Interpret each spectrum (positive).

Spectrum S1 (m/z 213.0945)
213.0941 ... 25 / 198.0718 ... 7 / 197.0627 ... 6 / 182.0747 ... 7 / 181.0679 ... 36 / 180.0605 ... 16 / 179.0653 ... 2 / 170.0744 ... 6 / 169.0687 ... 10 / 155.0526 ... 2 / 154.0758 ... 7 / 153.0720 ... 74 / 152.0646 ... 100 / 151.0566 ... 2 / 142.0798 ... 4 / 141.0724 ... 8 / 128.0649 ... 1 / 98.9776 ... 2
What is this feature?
Tentative formulas, best first: C11H17O2S+ (89% of fragment height). If C11H17O2S+: fragment formulas: 197.0627 C10H13O2S+, 181.0679 C10H13OS+, 169.0687 C9H13OS+, 153.0720 C9H13S+, 141.0724 C8H13S+. Precursor loses CH4O to 181.0679, C2H4O2 to 153.0720. Retention time: 174 s.

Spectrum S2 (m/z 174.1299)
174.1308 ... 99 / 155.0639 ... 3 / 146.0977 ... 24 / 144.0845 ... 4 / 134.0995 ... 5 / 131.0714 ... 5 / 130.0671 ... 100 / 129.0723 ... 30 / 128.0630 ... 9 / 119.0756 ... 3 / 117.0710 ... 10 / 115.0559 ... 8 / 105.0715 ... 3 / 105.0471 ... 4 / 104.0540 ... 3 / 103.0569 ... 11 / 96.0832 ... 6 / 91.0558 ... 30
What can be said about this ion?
Tentative formulas, best first: C9H20NS+ (68% of fragment height). Precursor loses C2H4 to 146.0977, C2H7N to 129.0723. Retention time: 163 s.

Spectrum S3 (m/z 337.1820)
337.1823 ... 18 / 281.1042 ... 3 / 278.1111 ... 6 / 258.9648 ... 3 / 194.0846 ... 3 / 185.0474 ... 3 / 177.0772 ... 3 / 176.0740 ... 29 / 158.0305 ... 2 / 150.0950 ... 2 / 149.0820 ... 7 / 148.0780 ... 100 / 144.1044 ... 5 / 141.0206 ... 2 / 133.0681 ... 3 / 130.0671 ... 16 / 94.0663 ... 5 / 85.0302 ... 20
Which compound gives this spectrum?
Low-mass fragments fit 94.0663 C6H8N+, 85.0302 C4H5O2+. Retention time: 176 s.

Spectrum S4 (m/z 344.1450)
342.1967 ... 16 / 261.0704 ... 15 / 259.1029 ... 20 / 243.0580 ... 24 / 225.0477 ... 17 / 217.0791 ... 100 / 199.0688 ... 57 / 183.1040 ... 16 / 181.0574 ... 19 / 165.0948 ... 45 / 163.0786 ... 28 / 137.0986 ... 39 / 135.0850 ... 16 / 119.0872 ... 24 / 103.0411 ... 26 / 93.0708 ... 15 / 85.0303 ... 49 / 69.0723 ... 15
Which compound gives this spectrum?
Low-mass fragments fit 93.0708 C7H9+, 85.0303 C4H5O2+. Retention time: 186 s.

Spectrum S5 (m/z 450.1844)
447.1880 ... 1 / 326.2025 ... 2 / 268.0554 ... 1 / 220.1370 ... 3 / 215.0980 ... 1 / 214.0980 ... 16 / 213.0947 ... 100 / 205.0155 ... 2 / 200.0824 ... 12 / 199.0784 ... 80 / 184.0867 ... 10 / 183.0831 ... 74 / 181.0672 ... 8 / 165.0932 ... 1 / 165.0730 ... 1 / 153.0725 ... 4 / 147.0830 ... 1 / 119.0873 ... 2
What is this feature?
Tentative formulas, best first: C25H28N3O3S+ (96% of fragment height). Retention time: 166 s.

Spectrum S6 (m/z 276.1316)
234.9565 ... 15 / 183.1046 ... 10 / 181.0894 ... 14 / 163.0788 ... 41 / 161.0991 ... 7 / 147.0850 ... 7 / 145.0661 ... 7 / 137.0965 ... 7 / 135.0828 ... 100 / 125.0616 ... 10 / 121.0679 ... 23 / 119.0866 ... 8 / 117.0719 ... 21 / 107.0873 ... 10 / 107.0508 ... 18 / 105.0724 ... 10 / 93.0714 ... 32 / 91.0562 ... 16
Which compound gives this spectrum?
Low-mass fragments fit 125.0616 C7H9O2+, 107.0873 C8H11+, 93.0714 C7H9+. Retention time: 168 s.

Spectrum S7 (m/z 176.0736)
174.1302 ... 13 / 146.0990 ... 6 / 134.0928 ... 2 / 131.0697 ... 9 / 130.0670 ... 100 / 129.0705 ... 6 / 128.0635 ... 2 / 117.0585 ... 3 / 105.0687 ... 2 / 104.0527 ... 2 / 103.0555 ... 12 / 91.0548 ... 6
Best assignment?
Tentative formulas, best first: C7H14NO2S+ (40% of fragment height). Precursor loses CH2O2 to 130.0670. Retention time: 164 s.

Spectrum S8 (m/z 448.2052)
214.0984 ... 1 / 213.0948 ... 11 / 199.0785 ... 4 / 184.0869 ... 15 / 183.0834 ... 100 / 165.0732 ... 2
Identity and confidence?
Tentative formulas, best first: C26H30N3O2S+ (100% of fragment height). Retention time: 168 s.

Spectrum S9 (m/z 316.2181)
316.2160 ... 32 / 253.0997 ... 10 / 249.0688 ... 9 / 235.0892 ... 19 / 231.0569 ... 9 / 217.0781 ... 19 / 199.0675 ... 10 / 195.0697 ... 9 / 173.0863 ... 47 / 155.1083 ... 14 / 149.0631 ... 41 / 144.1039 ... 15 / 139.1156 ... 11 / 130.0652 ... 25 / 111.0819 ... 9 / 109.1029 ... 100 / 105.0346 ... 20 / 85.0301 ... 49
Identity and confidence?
Low-mass fragments fit 109.1029 C8H13+, 85.0301 C4H5O2+. Retention time: 176 s.

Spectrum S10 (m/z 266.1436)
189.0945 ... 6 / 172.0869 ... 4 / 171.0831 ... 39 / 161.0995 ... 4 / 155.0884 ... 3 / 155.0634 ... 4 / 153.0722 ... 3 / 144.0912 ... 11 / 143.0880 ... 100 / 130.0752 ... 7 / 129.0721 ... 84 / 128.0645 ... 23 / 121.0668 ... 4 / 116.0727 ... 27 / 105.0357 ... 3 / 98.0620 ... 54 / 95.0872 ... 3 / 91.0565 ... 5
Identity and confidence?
Low-mass fragments fit 116.0727 C5H10NO2+, 98.0620 C5H8NO+. Retention time: 174 s.

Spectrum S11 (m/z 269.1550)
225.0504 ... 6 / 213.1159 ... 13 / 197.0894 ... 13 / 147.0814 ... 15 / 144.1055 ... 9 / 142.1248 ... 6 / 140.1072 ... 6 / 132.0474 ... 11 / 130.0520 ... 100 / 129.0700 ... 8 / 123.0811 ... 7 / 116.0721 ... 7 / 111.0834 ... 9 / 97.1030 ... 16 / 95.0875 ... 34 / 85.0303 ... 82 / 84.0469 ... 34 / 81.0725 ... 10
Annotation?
Low-mass fragments fit 97.1030 C7H13+, 95.0875 C7H11+, 85.0303 C4H5O2+. Retention time: 192 s.

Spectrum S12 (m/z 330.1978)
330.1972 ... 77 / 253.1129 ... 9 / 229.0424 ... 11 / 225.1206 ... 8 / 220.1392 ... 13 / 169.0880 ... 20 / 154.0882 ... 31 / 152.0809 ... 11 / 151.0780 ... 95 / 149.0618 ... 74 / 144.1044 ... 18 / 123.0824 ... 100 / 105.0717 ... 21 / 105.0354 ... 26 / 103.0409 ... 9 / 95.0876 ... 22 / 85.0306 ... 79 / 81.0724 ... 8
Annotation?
Low-mass fragments fit 154.0882 C8H12NO2+, 123.0824 C8H11O+. Retention time: 160 s.

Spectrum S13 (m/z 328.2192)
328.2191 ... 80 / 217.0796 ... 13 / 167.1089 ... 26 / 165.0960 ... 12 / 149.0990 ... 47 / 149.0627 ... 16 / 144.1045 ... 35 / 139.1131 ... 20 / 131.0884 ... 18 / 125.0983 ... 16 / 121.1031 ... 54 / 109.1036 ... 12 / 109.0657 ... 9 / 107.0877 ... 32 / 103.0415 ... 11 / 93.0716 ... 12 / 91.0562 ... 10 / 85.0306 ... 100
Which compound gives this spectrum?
Low-mass fragments fit 121.1031 C9H13+, 93.0716 C7H9+. Retention time: 183 s.

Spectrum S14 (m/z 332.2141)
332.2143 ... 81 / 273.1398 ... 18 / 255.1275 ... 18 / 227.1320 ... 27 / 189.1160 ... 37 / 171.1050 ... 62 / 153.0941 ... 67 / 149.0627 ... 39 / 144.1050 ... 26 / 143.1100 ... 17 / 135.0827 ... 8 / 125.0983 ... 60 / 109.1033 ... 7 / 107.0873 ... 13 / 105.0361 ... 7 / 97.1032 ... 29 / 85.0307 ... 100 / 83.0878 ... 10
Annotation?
Best ion formula, uncertain: C15H30N3O5+. This scan alone may not settle the call. Much of the strong signal is not assigned to this ion. Retention time: 180 s.

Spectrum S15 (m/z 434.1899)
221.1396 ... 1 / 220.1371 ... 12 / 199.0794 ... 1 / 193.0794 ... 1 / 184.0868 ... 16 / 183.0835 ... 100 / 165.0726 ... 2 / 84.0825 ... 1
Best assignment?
Tentative formulas, best first: C25H28N3O2S+ (100% of fragment height). Retention time: 164 s.

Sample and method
Species: Homo sapiens
MS platform: impact
This injection: material: Urine; method: C18 RP-UHPLC, positive mode, Bruker Maxis Impact; clinical group: type 1 diabetes
Data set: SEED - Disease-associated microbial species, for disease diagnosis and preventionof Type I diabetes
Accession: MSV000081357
